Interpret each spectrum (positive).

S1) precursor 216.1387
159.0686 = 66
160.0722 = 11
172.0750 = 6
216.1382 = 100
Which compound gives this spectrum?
Tentatively Pseudane V, CCCCCc1cc(=O)c2ccccc2[nH]1 (C14H17NO, [M+H]+). Class: Quinolines and derivatives. Confidence 0.55. RT 5.1 min.
Ranked candidates for C14H17NO [M+H]+: 0.55 Pseudane V, CCCCCc1cc(=O)c2ccccc2[nH]1 | 0.10 2-isopentylquinoline-4-one, CC(C)CCc1cc(=O)c2ccccc2[nH]1 | 0.35 other
Peaks: 172.0750 = C11H10NO+ | 216.1382 = C14H18NO+ precursor

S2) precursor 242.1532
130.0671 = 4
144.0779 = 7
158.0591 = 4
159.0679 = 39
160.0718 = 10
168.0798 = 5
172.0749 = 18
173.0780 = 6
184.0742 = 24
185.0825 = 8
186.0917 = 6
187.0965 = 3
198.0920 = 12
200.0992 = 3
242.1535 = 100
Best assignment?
Formula candidates: C16H20NO+, score 0.89. The first would be C16H19NO as [M+H]+. Under C16H20NO+: peaks explained: 198.0920 C13H12NO+, 186.0917 C12H12NO+, 184.0742 C12H10NO+, 172.0749 C11H10NO+, 168.0798 C12H10N+, 158.0591 C10H8NO+. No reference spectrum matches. RT 6.0 min.

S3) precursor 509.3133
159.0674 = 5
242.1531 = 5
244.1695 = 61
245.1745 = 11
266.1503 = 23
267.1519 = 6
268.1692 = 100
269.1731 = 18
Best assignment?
Best ion formula, uncertain: C32H42N2NaO2+. Confidence 0.77. RT 6.2 min.
Peaks: 244.1695 = C16H22NO+ | 266.1503 = C16H21NNaO+

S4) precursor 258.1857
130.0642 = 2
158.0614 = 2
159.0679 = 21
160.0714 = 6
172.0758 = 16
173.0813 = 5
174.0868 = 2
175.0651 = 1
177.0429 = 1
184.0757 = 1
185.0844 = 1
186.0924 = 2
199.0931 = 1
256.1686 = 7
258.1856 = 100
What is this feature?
Tentatively 2-n-octyl-4-hydroxyquinoline, CCCCCCCCc1cc(=O)c2ccccc2[nH]1 (C17H23NO, [M+H]+). Class: Quinolines and derivatives. Confidence 0.63. RT 6.6 min.
Ranked candidates for C17H23NO [M+H]+: 0.63 2-n-octyl-4-hydroxyquinoline, CCCCCCCCc1cc(=O)c2ccccc2[nH]1 | 0.05 2-(6-methylheptyl)-1H-quinolin-4-one, CC(C)CCCCCc1cc(=O)c2ccccc2[nH]1 | 0.04 2-(4-methylheptyl)-1H-quinolin-4-one, CCCC(C)CCCc1cc(=O)c2ccccc2[nH]1 | 0.28 other
Peaks: 130.0642 = C9H8N+ | 172.0758 = C11H10NO+ | 186.0924 = C12H12NO+ | 258.1856 = C17H24NO+ precursor

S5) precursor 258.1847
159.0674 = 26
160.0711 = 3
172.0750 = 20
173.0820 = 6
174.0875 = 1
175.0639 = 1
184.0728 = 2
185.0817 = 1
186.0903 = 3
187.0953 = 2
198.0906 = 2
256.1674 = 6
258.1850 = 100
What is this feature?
Tentatively 2-n-octyl-4-hydroxyquinoline, CCCCCCCCc1cc(=O)c2ccccc2[nH]1 (C17H23NO, [M+H]+). Class: Quinolines and derivatives. Confidence 0.63. RT 6.6 min.
Ranked candidates for C17H23NO [M+H]+: 0.63 2-n-octyl-4-hydroxyquinoline, CCCCCCCCc1cc(=O)c2ccccc2[nH]1 | 0.05 2-(6-methylheptyl)-1H-quinolin-4-one, CC(C)CCCCCc1cc(=O)c2ccccc2[nH]1 | 0.04 2-(4-methylheptyl)-1H-quinolin-4-one, CCCC(C)CCCc1cc(=O)c2ccccc2[nH]1 | 0.28 other
Peaks: 172.0750 = C11H10NO+ | 186.0903 = C12H12NO+ | 258.1850 = C17H24NO+ precursor

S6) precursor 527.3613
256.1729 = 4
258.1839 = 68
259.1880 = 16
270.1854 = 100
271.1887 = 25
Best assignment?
Best ion formula, uncertain: C35H47N2O2+. Confidence 0.73. RT 6.6 min.
Peaks: 258.1839 = C17H24NO+ | 270.1854 = C18H24NO+

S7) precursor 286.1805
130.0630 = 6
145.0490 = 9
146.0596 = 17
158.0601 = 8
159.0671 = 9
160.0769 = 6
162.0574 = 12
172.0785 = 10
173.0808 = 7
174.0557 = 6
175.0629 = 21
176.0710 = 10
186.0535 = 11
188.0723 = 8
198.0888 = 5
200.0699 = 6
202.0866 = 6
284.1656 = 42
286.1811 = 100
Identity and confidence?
C18H24NO2+; most likely C18H23NO2 as [M+H]+. No structure assigned. Class: Quinolines and derivatives. Confidence 0.96. RT 6.7 min.
Ranked candidates for C18H23NO2 [M+H]+: 0.13 CCCCCC=CCc1c(C)c(O)c2ccccc2[n+]1[O-] | 0.04 1-hydroxy-2-(non-1-en-1-yl)quinolin-4-one, CCCCCCCC=Cc1cc(=O)c2ccccc2n1O | 0.04 1-hydroxy-2-[(E)-non-2-enyl]quinolin-4-one, CCCCCCC=CCc1cc(=O)c2ccccc2n1O | 0.79 other
Peaks: 146.0596 = C9H8NO+ | 158.0601 = C10H8NO+ | 160.0769 = C10H10NO+ | 174.0557 = C10H8NO2+ | 176.0710 = C10H10NO2+ | 186.0535 = C11H8NO2+ | 198.0888 = C13H12NO+ | 200.0699 = C12H10NO2+ | 202.0866 = C12H12NO2+ | 286.1811 = C18H24NO2+ precursor

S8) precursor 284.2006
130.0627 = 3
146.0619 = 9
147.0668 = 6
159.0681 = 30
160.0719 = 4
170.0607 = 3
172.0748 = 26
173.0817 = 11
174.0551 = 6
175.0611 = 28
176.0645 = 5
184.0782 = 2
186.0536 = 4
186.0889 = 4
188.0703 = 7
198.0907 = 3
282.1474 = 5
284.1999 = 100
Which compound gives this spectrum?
C19H26NO+; most likely C19H25NO as [M+H]+. No structure assigned. Class: Quinolines and derivatives. Confidence 0.84. RT 7.1 min.
Ranked candidates for C19H25NO [M+H]+: 0.10 CCCCCCCC=CCc1cc(=O)c2ccccc2[nH]1 (in silico) | 0.90 other
Peaks: 170.0607 = C11H8NO+ | 172.0748 = C11H10NO+ | 186.0889 = C12H12NO+ | 198.0907 = C13H12NO+ | 284.1999 = C19H26NO+ precursor

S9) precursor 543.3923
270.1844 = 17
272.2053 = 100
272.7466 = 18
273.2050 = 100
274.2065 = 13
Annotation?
Best ion formula, uncertain: C36H51N2O2+. Another ion of the same compound would help confirm this. Much of the strong signal is not assigned to this ion. RT 7.2 min.

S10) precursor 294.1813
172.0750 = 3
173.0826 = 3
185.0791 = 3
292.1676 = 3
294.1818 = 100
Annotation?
The ion is C18H25NNaO+. Class: Quinolines and derivatives. Another ion of the same compound would help confirm this. Confidence 0.92. RT 7.2 min.
Peaks: 172.0750 = C11H10NO+ | 294.1818 = C18H25NNaO+ precursor

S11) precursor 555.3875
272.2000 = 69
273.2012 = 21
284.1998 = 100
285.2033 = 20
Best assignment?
No confident formula. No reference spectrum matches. RT 7.2 min.

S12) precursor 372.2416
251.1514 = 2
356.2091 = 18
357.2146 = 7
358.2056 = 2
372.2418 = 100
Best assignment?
[M]+ of C25H30N3, probably Gentian violet cation, CN(C)c1ccc(C(=C2C=CC(=[N+](C)C)C=C2)c2ccc(N(C)C)cc2)cc1. Class: Benzene and substituted derivatives. Confidence 0.88. RT 7.2 min.
Ranked candidates: 0.88 Gentian violet cation, CN(C)c1ccc(C(=C2C=CC(=[N+](C)C)C=C2)c2ccc(N(C)C)cc2)cc1 as [M]+ | 0.04 methylrosaniline, CN(C)c1ccc(C(O)(c2ccc(N(C)C)cc2)c2ccc(N(C)C)cc2)cc1 as [M+H-H2O]+ | 0.08 other
Peaks: 251.1514 = C17H19N2+ | 356.2091 = C24H26N3+ | 372.2418 = C25H30N3+ precursor

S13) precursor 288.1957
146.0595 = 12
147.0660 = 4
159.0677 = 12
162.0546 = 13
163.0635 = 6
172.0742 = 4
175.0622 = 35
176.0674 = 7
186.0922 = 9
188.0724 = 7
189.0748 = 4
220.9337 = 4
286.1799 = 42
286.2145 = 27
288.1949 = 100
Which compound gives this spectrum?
The ion is C18H26NO2+. Class: Quinolines and derivatives. Confidence 1.00. RT 7.4 min.
Peaks: 146.0595 = C9H8NO+ | 162.0546 = C9H8NO2+ | 172.0742 = C11H10NO+ | 186.0922 = C12H12NO+ | 288.1949 = C18H26NO2+ precursor

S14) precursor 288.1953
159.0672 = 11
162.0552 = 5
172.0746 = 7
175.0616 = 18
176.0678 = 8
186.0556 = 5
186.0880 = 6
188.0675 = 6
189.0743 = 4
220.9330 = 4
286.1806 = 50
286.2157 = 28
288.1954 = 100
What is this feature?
The ion is C18H26NO2+. RT 7.4 min.

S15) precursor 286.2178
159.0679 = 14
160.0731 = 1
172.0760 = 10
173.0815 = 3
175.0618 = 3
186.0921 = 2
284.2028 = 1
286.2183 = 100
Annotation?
Tentatively 2-Decyl-1H-quinolin-4-one, CCCCCCCCCCc1cc(=O)c2ccccc2[nH]1 or a related isomer (C19H27NO, [M+H]+). Class: Quinolines and derivatives. Confidence 0.54. RT 7.5 min.
Ranked candidates for C19H27NO [M+H]+: 0.54 2-Decyl-1H-quinolin-4-one, CCCCCCCCCCc1cc(=O)c2ccccc2[nH]1 | 0.46 other
Peaks: 172.0760 = C11H10NO+ | 186.0921 = C12H12NO+ | 286.2183 = C19H28NO+ precursor

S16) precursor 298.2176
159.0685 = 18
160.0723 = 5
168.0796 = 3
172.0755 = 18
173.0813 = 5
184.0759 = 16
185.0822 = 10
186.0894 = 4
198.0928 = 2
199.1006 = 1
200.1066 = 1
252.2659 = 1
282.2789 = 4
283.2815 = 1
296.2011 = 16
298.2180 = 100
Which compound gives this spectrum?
Formula candidates: C20H28NO+, score 0.90. The first would be C20H27NO as [M+H]+. Under C20H28NO+: fragment formulas: 200.1066 C13H14NO+, 198.0928 C13H12NO+, 186.0894 C12H12NO+, 184.0759 C12H10NO+, 172.0755 C11H10NO+, 168.0796 C12H10N+. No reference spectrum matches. RT 7.5 min.

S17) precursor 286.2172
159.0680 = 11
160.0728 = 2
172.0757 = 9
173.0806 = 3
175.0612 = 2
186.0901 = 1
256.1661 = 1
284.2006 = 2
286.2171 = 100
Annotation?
Tentatively 2-Decyl-1H-quinolin-4-one, CCCCCCCCCCc1cc(=O)c2ccccc2[nH]1 or a related isomer (C19H27NO, [M+H]+). Class: Quinolines and derivatives. Confidence 0.54. RT 7.5 min.
Ranked candidates for C19H27NO [M+H]+: 0.54 2-Decyl-1H-quinolin-4-one, CCCCCCCCCCc1cc(=O)c2ccccc2[nH]1 | 0.46 other
Peaks: 172.0757 = C11H10NO+ | 186.0901 = C12H12NO+ | 286.2171 = C19H28NO+ precursor

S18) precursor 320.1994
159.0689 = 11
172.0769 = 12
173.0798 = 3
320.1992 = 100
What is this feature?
Tentatively CCCCCCCCC=CCc1cc(=O)c2ccccc2[nH]1 or a related isomer (C20H27NO, [M+Na]+). Class: Quinolines and derivatives. Another ion of the same compound would help confirm this. Confidence 0.63. RT 7.6 min.
Peaks: 172.0769 = C11H10NO+ | 320.1992 = C20H27NNaO+ precursor

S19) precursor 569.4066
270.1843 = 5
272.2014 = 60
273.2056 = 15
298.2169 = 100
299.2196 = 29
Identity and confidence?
Formula candidates: C33H53N4O4+, score 0.08. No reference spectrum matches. RT 7.6 min.

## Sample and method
Source given for the study: Mus musculus
MS platform: maXis 4G
Study design: A small example dataset for GNPS molecular networking combining metabolite extracts from diseased human lung tissue and from microbial isolates. It focuses on visualizing quinolone metabolites. No controlled intervention is designed.
Material: microbial isolate extract
Study: Subset of metabolome from diseased human lung for protocol example
Tags: diseased human lung metabolome
Accession: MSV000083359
